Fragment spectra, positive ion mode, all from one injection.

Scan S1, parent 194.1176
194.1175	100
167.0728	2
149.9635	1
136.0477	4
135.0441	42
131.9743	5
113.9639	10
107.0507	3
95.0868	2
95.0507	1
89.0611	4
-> Ion formula C11H16NO2+; adduct and structure open. This scan alone may not settle the call. Confidence 0.98. Retention 5.0 min.
Peak formulas, by exact mass: 135.0441 C8H7O2+ loss of C3H9N | 194.1175 C11H16NO2+ (precursor)

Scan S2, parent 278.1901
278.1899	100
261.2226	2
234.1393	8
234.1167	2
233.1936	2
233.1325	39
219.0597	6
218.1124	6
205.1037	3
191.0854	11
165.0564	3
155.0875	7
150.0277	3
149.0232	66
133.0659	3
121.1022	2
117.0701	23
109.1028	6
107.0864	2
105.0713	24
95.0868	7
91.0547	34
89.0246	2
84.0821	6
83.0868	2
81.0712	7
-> Ion formula C20H24N+; adduct and structure open. This scan alone may not settle the call. Retention 5.1 min.

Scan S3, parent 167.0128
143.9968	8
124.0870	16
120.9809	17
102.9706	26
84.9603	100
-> Reads as calcium adduct ion (CaC5H7N2O2+). Confidence 0.89. Retention 5.0 min.

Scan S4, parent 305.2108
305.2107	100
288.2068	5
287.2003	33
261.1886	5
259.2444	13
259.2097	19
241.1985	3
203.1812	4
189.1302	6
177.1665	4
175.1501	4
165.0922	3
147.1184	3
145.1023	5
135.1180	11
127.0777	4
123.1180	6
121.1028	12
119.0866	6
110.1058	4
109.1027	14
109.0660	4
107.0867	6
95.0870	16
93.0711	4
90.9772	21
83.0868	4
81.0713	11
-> Ion formula C19H29O3+; adduct and structure open. Retention 5.0 min.

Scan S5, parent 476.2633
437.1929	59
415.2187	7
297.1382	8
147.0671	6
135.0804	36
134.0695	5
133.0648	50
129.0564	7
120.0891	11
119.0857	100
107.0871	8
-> By mass alone: 147.0671 C7H7N4+, 119.0857 C9H11+. Retention 4.9 min.

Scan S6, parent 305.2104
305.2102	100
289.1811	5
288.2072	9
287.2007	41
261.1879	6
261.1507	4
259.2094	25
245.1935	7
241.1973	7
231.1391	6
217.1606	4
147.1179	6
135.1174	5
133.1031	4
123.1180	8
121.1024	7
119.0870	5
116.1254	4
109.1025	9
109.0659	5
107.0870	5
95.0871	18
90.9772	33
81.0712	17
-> Ion formula C19H29O3+; adduct and structure open. Retention 4.9 min.

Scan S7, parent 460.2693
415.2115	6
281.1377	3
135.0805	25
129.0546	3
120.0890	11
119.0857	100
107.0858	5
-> By mass alone: 119.0857 C9H11+, 107.0858 C8H11+. Retention 5.0 min.

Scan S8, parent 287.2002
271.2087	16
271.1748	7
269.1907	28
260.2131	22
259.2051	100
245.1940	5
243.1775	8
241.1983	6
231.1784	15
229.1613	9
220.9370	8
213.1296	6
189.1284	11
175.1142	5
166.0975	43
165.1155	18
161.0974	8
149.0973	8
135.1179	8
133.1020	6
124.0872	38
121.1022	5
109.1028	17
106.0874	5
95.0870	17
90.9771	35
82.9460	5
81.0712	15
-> Mass differences fit H2O to 269.1907, CO to 259.2051. By mass alone: 133.1020 C10H13+, 124.0872 C6H10N3+. Retention 5.1 min.

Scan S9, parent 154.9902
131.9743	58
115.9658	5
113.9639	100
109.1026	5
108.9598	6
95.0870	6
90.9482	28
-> Reads as iron adduct ion (FeC4H7N2O+). Confidence 0.92. Retention 5.0 min.

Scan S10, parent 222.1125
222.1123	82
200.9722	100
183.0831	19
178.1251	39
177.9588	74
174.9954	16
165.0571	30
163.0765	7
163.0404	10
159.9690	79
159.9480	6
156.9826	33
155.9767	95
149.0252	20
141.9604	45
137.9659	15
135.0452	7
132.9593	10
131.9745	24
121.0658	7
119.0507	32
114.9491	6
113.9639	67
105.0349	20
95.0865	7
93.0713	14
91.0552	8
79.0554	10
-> Tentative composition C12H16NO3+. This spectrum alone may not be enough to confirm it. Much of the strong signal is not assigned to this ion. Retention 4.8 min.

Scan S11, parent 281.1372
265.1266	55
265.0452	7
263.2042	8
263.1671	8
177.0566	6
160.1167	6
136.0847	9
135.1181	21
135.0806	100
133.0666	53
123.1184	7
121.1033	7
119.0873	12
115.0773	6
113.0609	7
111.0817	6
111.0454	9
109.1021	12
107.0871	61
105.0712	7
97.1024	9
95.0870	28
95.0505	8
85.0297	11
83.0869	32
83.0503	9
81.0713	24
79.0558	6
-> Tentative composition C15H21O5+. This scan alone may not settle the call. Retention 5.0 min.

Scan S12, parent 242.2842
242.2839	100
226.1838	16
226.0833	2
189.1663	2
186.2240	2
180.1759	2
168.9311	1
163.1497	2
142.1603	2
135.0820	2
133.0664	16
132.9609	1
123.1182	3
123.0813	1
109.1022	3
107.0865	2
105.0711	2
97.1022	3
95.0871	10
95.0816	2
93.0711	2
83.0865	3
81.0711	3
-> Tentative composition C16H36N+. This scan alone may not settle the call. Retention 4.8 min.

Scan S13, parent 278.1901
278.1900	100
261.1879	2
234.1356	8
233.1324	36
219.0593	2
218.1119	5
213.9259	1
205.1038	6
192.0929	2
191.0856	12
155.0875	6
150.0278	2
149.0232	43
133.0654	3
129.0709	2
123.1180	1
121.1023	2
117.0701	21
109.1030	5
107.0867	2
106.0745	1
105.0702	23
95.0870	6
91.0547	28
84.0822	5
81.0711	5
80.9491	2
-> Ion formula C20H24N+; adduct and structure open. Confidence 1.00. Retention 5.0 min.
Peak formulas, by exact mass: 91.0547 C7H7+ loss of C13H17N | 105.0702 C8H9+ loss of C12H15N | 117.0701 C9H9+ loss of C11H15N | 121.1023 C9H13+ loss of C11H11N | 191.0856 C15H11+ loss of C5H13N | 233.1324 C18H17+ loss of C2H7N | 278.1900 C20H24N+ (precursor)

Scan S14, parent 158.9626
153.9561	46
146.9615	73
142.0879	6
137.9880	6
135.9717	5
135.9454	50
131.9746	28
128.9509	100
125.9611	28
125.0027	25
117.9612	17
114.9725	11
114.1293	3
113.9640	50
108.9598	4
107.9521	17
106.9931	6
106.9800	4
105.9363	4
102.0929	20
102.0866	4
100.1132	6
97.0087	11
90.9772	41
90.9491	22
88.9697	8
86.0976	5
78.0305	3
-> Reads as inorganic or metal-containing ion. Confidence 0.80. Retention 4.8 min.

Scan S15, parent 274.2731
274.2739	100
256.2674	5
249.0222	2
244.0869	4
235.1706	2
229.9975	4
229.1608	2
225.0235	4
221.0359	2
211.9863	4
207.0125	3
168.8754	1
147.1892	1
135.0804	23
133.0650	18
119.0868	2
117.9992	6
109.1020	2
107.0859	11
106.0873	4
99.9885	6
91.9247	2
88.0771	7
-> Ion formula C16H36NO2+; adduct and structure open. This scan alone may not settle the call. Retention 4.9 min.

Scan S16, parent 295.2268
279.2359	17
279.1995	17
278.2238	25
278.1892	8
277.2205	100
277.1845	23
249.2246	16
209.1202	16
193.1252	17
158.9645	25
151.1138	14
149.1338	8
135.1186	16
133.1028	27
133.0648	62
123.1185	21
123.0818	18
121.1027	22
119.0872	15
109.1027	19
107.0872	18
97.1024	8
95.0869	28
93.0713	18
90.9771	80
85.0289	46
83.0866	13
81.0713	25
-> By mass alone: 85.0289 C4H5O2+. Retention 5.1 min.

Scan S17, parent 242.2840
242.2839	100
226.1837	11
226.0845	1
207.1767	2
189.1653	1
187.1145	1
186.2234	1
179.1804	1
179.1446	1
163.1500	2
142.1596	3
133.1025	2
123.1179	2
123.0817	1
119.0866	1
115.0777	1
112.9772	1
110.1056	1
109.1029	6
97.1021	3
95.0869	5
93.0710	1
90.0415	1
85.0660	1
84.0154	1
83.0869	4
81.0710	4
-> Tentative composition C16H36N+. Retention 5.0 min.

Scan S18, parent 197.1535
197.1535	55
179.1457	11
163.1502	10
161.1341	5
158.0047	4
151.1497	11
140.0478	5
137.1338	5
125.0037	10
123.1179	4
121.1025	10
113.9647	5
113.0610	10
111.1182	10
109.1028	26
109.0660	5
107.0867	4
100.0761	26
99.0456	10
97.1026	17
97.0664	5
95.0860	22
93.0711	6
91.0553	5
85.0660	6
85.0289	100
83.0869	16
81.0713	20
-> Ion formula C12H21O2+; adduct and structure open. This scan alone may not settle the call. Retention 4.9 min.

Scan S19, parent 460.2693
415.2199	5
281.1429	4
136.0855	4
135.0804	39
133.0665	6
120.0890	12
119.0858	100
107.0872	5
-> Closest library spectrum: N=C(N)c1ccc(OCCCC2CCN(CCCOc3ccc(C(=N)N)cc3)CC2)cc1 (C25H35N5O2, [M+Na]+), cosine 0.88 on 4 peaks; too weak to name it. By mass alone: 119.0858 C9H11+. Retention 4.8 min.

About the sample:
Sample origin: Homo sapiens
Acquired on: Q Exactive
Preparation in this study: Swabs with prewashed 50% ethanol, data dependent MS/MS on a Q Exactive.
Material: skin or object surface swab
Extract: 50% ethanol swab
Dataset: MS Group 4 Person 4.1 through 4.4
